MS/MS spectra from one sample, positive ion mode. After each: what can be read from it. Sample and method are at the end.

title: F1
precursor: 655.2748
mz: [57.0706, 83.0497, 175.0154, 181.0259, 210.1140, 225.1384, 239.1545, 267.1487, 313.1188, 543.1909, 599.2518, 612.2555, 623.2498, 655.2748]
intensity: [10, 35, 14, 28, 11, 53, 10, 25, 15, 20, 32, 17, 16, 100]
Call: Mass differences fit CH4O to 623.2498. Fragments with one fitting formula: 83.0497 C5H7O+. No confident formula. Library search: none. Collision energy 27.5.

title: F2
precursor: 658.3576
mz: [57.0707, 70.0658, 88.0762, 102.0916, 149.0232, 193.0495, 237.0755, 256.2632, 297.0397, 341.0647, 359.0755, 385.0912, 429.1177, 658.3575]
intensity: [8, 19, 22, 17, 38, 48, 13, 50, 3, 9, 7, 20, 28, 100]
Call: Candidate ion formulas, none certain: C36H52NO10+ 0.81. Under C36H52NO10+: fragments: 429.1177 C22H21O9+, 385.0912 C20H17O8+, 359.0755 C18H15O8+, 297.0397 C16H9O6+, 256.2632 C16H34NO+, 237.0755 C12H13O5+, 193.0495 C10H9O4+, 149.0232 C8H5O3+, 102.0916 C5H12NO+, 88.0762 C4H10NO+, 70.0658 C4H8N+, 57.0707 C4H9+. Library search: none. Collision energy 27.5.

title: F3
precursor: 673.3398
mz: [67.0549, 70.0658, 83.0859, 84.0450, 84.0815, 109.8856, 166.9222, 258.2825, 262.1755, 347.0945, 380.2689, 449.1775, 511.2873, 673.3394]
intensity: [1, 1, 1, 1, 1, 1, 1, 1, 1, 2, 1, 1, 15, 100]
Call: Mass differences fit C6H10O5 to 511.2873. Fragments with one fitting formula: 84.0815 C5H10N+, 70.0658 C4H8N+. No confident formula. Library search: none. Collision energy 27.5.

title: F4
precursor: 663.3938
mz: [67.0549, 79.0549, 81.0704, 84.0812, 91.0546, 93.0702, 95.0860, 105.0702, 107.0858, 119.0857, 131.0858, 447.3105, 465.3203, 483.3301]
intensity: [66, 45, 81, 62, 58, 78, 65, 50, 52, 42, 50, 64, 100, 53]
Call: Fragments with one fitting formula: 131.0858 C10H11+, 119.0857 C9H11+, 107.0858 C8H11+, 105.0702 C8H9+, 95.0860 C7H11+, 93.0702 C7H9+, 91.0546 C7H7+, 84.0812 C5H10N+, 81.0704 C6H9+, 79.0549 C6H7+. Commonly read as 91.0546 (benzyl or tropylium), 84.0812 (lysine or pipecolate immonium), though other structures fit. No confident formula. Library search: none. Collision energy 27.5.

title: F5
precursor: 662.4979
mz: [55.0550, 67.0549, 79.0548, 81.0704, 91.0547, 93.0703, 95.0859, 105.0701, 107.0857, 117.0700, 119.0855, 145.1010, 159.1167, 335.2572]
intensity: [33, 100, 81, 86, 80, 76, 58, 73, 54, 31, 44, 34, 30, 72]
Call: Ion formula probably C39H68NO7+. Confidence 0.59. Collision energy 27.5.
Peak assignments: 55.0550 = C4H7+; 67.0549 = C5H7+; 79.0548 = C6H7+; 81.0704 = C6H9+; 91.0547 = C7H7+; 93.0703 = C7H9+; 95.0859 = C7H11+; 105.0701 = C8H9+; 107.0857 = C8H11+; 117.0700 = C9H9+; 119.0855 = C9H11+; 145.1010 = C11H13+; 159.1167 = C12H15+

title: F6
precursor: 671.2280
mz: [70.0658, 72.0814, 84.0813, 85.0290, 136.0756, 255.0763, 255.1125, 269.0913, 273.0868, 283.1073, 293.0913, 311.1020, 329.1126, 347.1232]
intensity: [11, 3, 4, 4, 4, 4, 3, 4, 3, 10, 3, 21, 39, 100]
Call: Ion formula probably C29H39N2O16+. Confidence 0.69. Collision energy 27.5.
Peak assignments: 70.0658 = C4H8N+; 84.0813 = C5H10N+; 255.0763 = C14H11N2O3+; 283.1073 = C16H15N2O3+; 311.1020 = C17H15N2O4+; 329.1126 = C17H17N2O5+; 347.1232 = C17H19N2O6+

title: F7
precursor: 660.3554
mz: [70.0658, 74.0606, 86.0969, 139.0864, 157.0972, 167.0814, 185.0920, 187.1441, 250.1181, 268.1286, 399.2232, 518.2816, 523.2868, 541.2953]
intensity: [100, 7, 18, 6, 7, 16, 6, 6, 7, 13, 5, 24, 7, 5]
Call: Ion formula probably C28H50N7O11+. This spectrum alone may not be enough to confirm it. Confidence 0.64. Collision energy 27.5.
Peak assignments: 70.0658 = C4H8N+; 74.0606 = C3H8NO+; 86.0969 = C5H12N+; 139.0864 = C7H11N2O+; 157.0972 = C7H13N2O2+; 167.0814 = C8H11N2O2+; 185.0920 = C8H13N2O3+; 187.1441 = C9H19N2O2+; 250.1181 = C12H16N3O3+; 268.1286 = C12H18N3O4+; 518.2816 = C22H40N5O9+

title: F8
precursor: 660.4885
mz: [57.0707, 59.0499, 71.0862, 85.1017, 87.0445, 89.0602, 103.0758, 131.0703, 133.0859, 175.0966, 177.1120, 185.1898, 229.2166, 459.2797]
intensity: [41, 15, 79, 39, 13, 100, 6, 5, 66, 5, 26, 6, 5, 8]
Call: Tentatively CCCCCCCCCCOCCOCCOCCOCCOCCOCCOCCOCCOCCOCCOCCO or a related isomer (C32H66O12, [M+NH4]+). Class: Organooxygen compounds. Confidence 0.59. Collision energy 27.5.
Possible structures for C32H66O12 [M+NH4]+ (probability): CCCCCCCCCCOCCOCCOCCOCCOCCOCCOCCOCCOCCOCCOCCO (59%); not listed (41%)
Peak assignments: 57.0707 = C4H9+; 59.0499 = C3H7O+; 71.0862 = C5H11+; 85.1017 = C6H13+; 87.0445 = C4H7O2+; 89.0602 = C4H9O2+; 103.0758 = C5H11O2+; 131.0703 = C6H11O3+; 133.0859 = C6H13O3+; 175.0966 = C8H15O4+; 177.1120 = C8H17O4+; 185.1898 = C12H25O+; 229.2166 = C14H29O2+; 459.2797 = C20H43O11+

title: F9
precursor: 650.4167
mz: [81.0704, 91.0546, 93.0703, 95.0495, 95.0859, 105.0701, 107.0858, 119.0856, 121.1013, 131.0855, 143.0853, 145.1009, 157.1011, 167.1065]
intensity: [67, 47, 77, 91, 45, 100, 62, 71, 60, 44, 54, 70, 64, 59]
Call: Fragments with one fitting formula: 157.1011 C12H13+, 145.1009 C11H13+, 143.0853 C11H11+, 131.0855 C10H11+, 121.1013 C9H13+, 119.0856 C9H11+, 107.0858 C8H11+, 105.0701 C8H9+, 95.0859 C7H11+, 95.0495 C6H7O+, 93.0703 C7H9+, 91.0546 C7H7+, 81.0704 C6H9+. Commonly read as 91.0546 (benzyl or tropylium), though other structures fit. No confident formula. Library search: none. Collision energy 27.5.

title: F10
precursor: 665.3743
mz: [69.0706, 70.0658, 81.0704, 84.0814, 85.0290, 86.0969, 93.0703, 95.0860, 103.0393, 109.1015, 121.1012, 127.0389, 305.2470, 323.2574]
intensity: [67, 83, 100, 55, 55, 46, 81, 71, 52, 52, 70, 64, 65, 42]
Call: Fragments with one fitting formula: 127.0389 C6H7O3+, 121.1012 C9H13+, 109.1015 C8H13+, 103.0393 C4H7O3+, 95.0860 C7H11+, 93.0703 C7H9+, 86.0969 C5H12N+, 85.0290 C4H5O2+, 84.0814 C5H10N+, 81.0704 C6H9+. Commonly read as 86.0969 (leucine or isoleucine immonium), 84.0814 (lysine or pipecolate immonium), though other structures fit. No confident formula. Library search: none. Collision energy 27.5.

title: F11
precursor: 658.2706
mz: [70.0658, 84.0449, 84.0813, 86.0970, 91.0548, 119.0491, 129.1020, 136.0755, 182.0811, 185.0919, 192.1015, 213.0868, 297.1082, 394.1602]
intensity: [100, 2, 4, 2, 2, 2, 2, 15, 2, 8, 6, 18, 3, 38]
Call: Ion formula probably C31H40N5O11+. Confidence 0.58. Collision energy 27.5.
Possible structures for C31H39N5O11 [M+H]+ (probability): NC(Cc1ccc(O)cc1)C(=O)NC(CCC(=O)O)C(=O)NC(Cc1ccc(O)cc1)C(=O)N1CCCC1C(=O)NC(CO)C(=O)O (22%); CC(O)C(NC(=O)C(Cc1ccc(O)cc1)NC(=O)C(Cc1ccc(O)cc1)NC(=O)C(CC(=O)O)NC(=O)C1CCCN1)C(=O)O (in silico) (5%); not listed (73%)
Peak assignments: 70.0658 = C4H8N+; 84.0813 = C5H10N+; 136.0755 = C8H10NO+; 185.0919 = C8H13N2O3+; 192.1015 = C11H14NO2+; 213.0868 = C9H13N2O4+; 394.1602 = C18H24N3O7+

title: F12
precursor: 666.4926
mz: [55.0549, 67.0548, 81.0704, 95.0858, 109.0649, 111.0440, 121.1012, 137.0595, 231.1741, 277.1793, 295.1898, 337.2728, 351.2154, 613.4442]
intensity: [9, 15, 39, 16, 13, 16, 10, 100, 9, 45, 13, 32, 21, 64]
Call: C38H68NO8+; most likely C38H64O8 as [M+NH4]+. No structure assigned. Confidence 0.86. Collision energy 27.5.
Peak assignments: 55.0549 = C4H7+; 67.0548 = C5H7+; 81.0704 = C6H9+; 95.0858 = C7H11+; 109.0649 = C7H9O+; 111.0440 = C6H7O2+; 121.1012 = C9H13+; 137.0595 = C8H9O2+; 231.1741 = C16H23O+; 277.1793 = C17H25O3+; 295.1898 = C17H27O4+

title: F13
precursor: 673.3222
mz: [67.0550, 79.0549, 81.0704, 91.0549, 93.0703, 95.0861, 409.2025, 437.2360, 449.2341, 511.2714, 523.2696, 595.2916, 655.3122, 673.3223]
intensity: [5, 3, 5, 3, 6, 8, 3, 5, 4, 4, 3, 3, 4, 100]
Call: Mass differences fit H2O to 655.3122, C6H10O5 to 511.2714. Fragments with one fitting formula: 95.0861 C7H11+, 93.0703 C7H9+, 81.0704 C6H9+. No confident formula. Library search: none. Collision energy 27.5.

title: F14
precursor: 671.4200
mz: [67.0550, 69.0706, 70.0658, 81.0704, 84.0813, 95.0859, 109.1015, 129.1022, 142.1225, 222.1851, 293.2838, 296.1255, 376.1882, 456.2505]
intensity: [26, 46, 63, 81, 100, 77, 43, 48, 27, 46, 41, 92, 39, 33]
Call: Fragments with one fitting formula: 142.1225 C8H16NO+, 129.1022 C6H13N2O+, 109.1015 C8H13+, 95.0859 C7H11+, 84.0813 C5H10N+, 81.0704 C6H9+. Commonly read as 84.0813 (lysine or pipecolate immonium), though other structures fit. No confident formula. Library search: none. Collision energy 27.5.

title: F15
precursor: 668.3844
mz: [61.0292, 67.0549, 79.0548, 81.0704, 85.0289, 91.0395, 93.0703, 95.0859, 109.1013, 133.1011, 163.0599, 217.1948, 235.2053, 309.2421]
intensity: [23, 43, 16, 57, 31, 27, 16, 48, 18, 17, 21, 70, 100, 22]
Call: Ion formula probably C31H58NO14+. Collision energy 27.5.
Peak assignments: 61.0292 = C2H5O2+; 67.0549 = C5H7+; 79.0548 = C6H7+; 81.0704 = C6H9+; 85.0289 = C4H5O2+; 91.0395 = C3H7O3+; 93.0703 = C7H9+; 95.0859 = C7H11+; 109.1013 = C8H13+; 133.1011 = C10H13+; 163.0599 = C6H11O5+; 217.1948 = C16H25+; 235.2053 = C16H27O+; 309.2421 = C19H33O3+

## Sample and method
Organism listed for the study: Polygonatum cyrtonema
Mass spectrometer: Q Exactive
Title: Reference metabolome of Polygonatum cyrtonema, several tissues, redundant spectra removed
